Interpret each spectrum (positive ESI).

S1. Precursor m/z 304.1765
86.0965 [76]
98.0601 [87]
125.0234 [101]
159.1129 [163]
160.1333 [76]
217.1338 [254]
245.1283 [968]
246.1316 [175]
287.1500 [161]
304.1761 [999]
Precursor loses NH3 to 287.1500. [M+H]+ of C15H21N5O2; probably N=C(N)NCCCC1NC(=O)C(Cc2ccccc2)NC1=O or a near isomer. (p = 0.75). RT 0.9 min.
Candidates for C15H21N5O2 [M+H]+, with the chance of each: N=C(N)NCCCC1NC(=O)C(Cc2ccccc2)NC1=O (75%) | none of these (25%)

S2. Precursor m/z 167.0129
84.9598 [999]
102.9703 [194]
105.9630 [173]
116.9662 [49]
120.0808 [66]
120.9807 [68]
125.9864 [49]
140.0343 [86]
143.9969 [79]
Reads as inorganic or metal-containing ion. (p = 0.80). RT 0.9 min.

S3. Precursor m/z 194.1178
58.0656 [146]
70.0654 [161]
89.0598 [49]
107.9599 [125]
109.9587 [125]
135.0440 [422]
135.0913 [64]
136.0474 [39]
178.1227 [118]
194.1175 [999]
Precursor loses C3H9N to 135.0440. Ion C11H16NO2+, likely [M+H]+ of C11H15NO2; structure open. (p = 0.86). RT 1.0 min.

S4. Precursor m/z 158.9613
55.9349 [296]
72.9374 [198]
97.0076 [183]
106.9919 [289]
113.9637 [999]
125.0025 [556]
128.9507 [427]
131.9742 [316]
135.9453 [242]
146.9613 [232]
Reads as inorganic or metal-containing ion. (p = 0.80). RT 1.0 min.

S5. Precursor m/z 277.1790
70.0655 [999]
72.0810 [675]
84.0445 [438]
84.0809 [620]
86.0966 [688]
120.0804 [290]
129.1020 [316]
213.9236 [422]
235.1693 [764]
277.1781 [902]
Precursor loses C2H2O to 235.1693. Small ions: 86.0966 C5H12N+, 72.0810 C4H10N+, 70.0655 C4H8N+. RT 1.0 min.

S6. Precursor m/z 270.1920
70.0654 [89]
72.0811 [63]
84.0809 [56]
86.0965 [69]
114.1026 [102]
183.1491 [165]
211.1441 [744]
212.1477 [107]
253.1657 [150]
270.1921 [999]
Precursor loses NH3 to 253.1657. Tentatively cyclo(L-Leu-Arg), CC(C)CC1NC(=O)C(CCCNC(=N)N)NC1=O or a related isomer (C12H23N5O2, [M+H]+). (p = 0.50). RT 1.0 min.
Candidates for C12H23N5O2 [M+H]+, with the chance of each: cyclo(L-Leu-Arg), CC(C)CC1NC(=O)C(CCCNC(=N)N)NC1=O (36%) | CCC(C)C1NC(=O)C(CCCNC(=N)N)NC1=O (in silico) (8%) | none of these (56%)

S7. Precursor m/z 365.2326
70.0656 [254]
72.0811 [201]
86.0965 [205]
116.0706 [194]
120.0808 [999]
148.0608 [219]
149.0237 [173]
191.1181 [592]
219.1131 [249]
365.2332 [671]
Small ions: 120.0808 C8H10N+, 86.0965 C5H12N+, 70.0656 C4H8N+. RT 1.0 min.

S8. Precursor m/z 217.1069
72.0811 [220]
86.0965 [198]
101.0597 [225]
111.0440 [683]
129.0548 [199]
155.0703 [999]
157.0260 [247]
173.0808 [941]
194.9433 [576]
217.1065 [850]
Small ions: 129.0548 C6H9O3+, 86.0965 C5H12N+, 72.0811 C4H10N+. RT 1.1 min.

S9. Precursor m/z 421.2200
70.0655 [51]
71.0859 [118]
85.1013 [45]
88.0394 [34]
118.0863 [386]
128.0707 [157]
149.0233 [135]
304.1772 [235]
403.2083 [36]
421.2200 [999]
Small ions: 118.0863 C5H12NO2+, 71.0859 C5H11+, 70.0655 C4H8N+. Candidate ion formulas, none certain: C18H33N2O9+ (score 0.10, explains 84%). RT 1.1 min.

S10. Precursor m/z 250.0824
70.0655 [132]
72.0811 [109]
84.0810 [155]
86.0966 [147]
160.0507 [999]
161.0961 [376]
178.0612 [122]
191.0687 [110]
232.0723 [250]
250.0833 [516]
Precursor loses H2O to 232.0723. Ion formula probably C11H12N3O4+. (p = 0.53). RT 1.1 min.

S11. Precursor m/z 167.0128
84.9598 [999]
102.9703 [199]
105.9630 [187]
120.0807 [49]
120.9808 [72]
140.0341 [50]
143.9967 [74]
Reads as inorganic or metal-containing ion. (p = 0.80). RT 1.1 min.

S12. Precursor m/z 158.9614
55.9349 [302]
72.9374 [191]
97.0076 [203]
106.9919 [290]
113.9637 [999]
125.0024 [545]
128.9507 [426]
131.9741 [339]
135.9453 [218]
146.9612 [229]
Reads as inorganic or metal-containing ion. (p = 0.80). RT 1.2 min.

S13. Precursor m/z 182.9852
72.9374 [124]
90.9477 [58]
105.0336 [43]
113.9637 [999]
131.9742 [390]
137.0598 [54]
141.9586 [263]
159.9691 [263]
Reads as inorganic or metal-containing ion. (p = 0.80). RT 1.2 min.

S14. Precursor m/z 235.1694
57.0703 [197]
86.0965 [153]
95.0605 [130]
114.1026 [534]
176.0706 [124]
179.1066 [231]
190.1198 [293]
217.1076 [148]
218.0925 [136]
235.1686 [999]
Precursor loses C4H8 to 179.1066. Small ions: 86.0965 C5H12N+, 57.0703 C4H9+. RT 1.2 min.

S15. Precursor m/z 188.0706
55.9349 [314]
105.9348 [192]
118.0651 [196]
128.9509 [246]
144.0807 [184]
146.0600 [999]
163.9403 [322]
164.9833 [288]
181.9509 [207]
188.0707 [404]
Precursor loses C2H2O to 146.0600, CO2 to 144.0807. Ion formula C11H10NO2+; adduct and structure open. Much of the strong signal is not assigned to this ion. RT 1.2 min.

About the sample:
Organism or sample type: Rattus norvegicus
Mass spectrometer: Q Exactive
Material: feces
Study: ONR RatStudy
